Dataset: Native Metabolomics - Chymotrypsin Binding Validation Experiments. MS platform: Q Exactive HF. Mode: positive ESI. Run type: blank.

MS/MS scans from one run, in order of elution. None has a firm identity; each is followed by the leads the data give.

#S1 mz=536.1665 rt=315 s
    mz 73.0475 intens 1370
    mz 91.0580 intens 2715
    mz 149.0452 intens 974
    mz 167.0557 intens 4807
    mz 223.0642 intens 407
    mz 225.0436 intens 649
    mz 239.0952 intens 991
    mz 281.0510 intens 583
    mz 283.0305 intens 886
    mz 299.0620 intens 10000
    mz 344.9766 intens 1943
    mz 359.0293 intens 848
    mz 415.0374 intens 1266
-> Likely siloxane background ion.

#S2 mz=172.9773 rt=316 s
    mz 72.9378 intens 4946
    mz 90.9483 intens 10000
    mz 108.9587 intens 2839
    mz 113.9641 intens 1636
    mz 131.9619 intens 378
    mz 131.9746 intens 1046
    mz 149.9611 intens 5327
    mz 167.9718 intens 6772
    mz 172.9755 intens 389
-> Likely inorganic or metal-containing ion.

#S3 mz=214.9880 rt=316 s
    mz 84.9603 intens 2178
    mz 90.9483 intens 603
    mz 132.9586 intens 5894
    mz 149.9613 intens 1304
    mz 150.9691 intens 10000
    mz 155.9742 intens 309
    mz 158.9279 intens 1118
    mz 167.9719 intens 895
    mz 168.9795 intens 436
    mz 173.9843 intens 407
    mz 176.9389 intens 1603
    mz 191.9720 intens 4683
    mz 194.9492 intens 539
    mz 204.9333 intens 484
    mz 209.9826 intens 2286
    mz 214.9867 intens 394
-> Likely inorganic or metal-containing ion.

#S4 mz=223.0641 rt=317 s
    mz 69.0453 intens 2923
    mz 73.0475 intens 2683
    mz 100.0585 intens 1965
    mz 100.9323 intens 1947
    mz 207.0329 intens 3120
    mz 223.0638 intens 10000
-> Ion formula probably C11H12ClN2O+.

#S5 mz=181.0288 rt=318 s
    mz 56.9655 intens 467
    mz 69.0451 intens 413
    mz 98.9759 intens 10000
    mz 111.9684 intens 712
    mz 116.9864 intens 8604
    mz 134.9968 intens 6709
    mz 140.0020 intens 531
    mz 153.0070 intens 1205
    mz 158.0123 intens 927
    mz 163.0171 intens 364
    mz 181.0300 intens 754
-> Probably not a sample metabolite as such: calcium adduct ion, CaC9H10Na+.

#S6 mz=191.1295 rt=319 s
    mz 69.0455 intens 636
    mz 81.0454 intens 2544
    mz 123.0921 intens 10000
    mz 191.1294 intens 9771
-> [M+H]+ of C10H14N4; best candidate, uncertain: 1-(4-imidazol-1-ylbutyl)imidazole, c1cn(CCCCn2ccnc2)cn1. Class: Azoles.
Peaks:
69.0455 = C3H5N2+
81.0454 = C4H5N2+
123.0921 = C7H11N2+ (C3H4N2 lost)
191.1294 = C10H15N4+ precursor
Candidates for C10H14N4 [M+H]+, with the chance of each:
1-(4-imidazol-1-ylbutyl)imidazole, c1cn(CCCCn2ccnc2)cn1 0.67
2-[4-(1H-imidazol-2-yl)butyl]-1H-imidazole, c1c[nH]c(CCCCc2ncc[nH]2)n1 0.06
none of these 0.27

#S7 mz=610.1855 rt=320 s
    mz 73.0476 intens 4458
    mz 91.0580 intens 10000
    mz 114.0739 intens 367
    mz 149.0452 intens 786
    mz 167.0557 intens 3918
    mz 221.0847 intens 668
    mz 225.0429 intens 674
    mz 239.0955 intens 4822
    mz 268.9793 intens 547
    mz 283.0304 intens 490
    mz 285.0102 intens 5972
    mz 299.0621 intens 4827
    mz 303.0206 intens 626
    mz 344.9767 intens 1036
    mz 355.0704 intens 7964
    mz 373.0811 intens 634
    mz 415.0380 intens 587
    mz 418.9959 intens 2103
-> Likely siloxane background ion.

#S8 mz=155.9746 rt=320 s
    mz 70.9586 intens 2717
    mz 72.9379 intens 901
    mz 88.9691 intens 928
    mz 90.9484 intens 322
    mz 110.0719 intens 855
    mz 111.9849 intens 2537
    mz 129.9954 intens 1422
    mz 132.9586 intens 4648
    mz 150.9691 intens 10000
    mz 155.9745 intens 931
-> Likely inorganic or metal-containing ion.

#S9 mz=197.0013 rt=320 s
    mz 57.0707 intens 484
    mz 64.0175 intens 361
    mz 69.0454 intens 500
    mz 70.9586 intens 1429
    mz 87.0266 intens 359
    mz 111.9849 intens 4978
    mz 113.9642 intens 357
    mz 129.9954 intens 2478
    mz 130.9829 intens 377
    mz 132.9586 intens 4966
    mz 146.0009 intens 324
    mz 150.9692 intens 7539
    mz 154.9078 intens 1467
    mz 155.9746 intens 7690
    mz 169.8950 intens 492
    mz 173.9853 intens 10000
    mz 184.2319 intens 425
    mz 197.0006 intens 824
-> Likely inorganic or metal-containing ion.

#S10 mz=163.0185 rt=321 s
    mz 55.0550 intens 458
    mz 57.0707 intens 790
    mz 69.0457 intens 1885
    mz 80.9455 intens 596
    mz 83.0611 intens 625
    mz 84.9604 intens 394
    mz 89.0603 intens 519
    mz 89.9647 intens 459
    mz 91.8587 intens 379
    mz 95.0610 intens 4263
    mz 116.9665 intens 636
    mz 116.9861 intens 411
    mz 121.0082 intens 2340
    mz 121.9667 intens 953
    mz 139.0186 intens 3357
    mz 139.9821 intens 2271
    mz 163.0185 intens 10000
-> Losses from the precursor: C2H2O to 121.0082, SO3 to 83.0611.

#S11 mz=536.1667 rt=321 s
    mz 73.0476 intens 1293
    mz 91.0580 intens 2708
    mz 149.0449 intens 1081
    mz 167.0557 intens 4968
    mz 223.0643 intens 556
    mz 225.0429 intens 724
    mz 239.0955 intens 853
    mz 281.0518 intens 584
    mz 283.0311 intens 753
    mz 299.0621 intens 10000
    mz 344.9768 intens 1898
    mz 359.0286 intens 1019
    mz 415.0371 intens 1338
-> Likely siloxane background ion.

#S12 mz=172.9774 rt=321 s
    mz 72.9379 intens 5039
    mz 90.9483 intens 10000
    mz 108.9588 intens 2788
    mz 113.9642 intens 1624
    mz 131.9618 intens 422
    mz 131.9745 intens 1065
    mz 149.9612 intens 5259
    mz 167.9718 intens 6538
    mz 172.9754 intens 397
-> Likely inorganic or metal-containing ion.

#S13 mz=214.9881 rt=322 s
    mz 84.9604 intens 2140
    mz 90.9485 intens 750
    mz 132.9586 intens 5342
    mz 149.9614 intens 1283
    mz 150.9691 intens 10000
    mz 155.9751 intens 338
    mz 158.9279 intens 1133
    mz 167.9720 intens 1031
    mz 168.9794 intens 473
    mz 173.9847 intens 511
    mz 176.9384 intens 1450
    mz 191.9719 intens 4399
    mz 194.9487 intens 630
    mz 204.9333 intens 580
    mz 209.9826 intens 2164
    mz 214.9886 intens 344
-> Likely inorganic or metal-containing ion.

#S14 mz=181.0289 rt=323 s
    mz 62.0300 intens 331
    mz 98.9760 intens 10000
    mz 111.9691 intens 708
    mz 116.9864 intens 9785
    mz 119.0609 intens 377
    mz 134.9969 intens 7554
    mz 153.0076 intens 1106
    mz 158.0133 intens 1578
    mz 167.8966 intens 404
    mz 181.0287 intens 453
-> Probably not a sample metabolite as such: calcium adduct ion, CaC9H10Na+.

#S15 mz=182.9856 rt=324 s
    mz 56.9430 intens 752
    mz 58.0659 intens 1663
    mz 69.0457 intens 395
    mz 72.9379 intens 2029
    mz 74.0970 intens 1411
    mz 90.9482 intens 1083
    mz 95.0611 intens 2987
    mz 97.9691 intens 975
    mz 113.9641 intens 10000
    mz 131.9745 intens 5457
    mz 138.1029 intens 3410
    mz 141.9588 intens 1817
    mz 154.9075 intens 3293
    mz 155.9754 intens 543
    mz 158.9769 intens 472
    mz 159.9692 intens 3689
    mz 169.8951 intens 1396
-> Likely inorganic or metal-containing ion.

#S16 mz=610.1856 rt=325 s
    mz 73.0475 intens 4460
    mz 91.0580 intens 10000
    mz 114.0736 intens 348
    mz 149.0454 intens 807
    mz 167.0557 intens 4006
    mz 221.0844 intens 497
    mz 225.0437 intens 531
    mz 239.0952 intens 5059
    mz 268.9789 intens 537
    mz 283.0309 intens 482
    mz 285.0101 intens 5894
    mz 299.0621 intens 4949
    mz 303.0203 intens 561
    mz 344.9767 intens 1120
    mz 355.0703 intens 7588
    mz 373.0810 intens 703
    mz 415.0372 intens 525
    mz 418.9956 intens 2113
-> Likely siloxane background ion.

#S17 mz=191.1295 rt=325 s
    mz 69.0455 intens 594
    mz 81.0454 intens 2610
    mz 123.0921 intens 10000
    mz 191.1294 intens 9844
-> [M+H]+ of C10H14N4; best candidate, uncertain: 1-(4-imidazol-1-ylbutyl)imidazole, c1cn(CCCCn2ccnc2)cn1.
Peaks:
69.0455 = C3H5N2+
81.0454 = C4H5N2+
123.0921 = C7H11N2+ (C3H4N2 lost)
191.1294 = C10H15N4+ precursor
Candidates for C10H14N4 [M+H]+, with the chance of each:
1-(4-imidazol-1-ylbutyl)imidazole, c1cn(CCCCn2ccnc2)cn1 0.67
2-[4-(1H-imidazol-2-yl)butyl]-1H-imidazole, c1c[nH]c(CCCCc2ncc[nH]2)n1 0.06
none of these 0.27

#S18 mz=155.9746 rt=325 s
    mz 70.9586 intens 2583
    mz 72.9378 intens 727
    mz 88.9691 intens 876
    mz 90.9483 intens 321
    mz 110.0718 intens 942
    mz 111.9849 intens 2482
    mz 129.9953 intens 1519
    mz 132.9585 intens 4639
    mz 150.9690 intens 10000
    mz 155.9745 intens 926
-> Likely inorganic or metal-containing ion.

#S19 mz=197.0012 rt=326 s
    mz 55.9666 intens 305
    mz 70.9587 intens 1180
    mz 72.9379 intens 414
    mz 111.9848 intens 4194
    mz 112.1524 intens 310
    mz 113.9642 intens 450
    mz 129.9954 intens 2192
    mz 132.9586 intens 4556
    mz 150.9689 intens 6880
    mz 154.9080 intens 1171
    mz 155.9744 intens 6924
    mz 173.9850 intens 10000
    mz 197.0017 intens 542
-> Likely inorganic or metal-containing ion.

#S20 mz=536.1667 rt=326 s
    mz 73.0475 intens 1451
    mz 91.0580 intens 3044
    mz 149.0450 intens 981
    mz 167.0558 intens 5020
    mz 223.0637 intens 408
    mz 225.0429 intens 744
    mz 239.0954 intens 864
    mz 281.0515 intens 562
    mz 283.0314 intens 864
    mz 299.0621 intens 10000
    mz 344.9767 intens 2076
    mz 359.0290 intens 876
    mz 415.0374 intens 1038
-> Likely siloxane background ion.

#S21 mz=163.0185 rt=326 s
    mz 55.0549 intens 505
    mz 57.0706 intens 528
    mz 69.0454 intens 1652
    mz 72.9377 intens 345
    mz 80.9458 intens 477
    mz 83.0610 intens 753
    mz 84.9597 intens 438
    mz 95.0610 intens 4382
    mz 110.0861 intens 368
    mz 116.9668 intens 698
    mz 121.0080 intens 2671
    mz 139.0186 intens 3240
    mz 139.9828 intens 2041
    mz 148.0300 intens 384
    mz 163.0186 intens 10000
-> Losses from the precursor: C2H2O to 121.0080, SO3 to 83.0610.

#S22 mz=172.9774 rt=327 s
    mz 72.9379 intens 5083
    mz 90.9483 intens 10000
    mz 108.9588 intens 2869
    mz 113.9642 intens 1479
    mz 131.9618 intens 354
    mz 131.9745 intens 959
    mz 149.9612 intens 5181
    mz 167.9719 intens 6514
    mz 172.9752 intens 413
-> Likely inorganic or metal-containing ion.

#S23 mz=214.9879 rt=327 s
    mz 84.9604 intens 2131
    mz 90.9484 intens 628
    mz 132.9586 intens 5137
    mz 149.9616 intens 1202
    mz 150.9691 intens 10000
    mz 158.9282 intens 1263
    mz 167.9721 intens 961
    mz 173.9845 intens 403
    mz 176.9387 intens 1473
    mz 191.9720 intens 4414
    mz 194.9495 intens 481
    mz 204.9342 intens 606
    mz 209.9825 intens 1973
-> Likely inorganic or metal-containing ion.

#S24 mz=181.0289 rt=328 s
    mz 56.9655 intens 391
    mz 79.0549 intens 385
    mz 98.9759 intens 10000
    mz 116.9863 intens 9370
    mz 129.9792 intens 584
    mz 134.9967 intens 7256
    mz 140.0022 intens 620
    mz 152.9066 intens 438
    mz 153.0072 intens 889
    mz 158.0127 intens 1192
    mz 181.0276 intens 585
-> Probably not a sample metabolite as such: calcium adduct ion, CaC9H10Na+.

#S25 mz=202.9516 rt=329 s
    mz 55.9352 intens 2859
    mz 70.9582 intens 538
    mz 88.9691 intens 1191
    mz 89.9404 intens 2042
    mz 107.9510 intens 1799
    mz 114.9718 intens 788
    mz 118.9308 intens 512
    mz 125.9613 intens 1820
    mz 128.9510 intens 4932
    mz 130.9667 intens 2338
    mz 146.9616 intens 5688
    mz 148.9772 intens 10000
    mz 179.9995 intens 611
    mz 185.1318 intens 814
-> Likely inorganic or metal-containing ion.
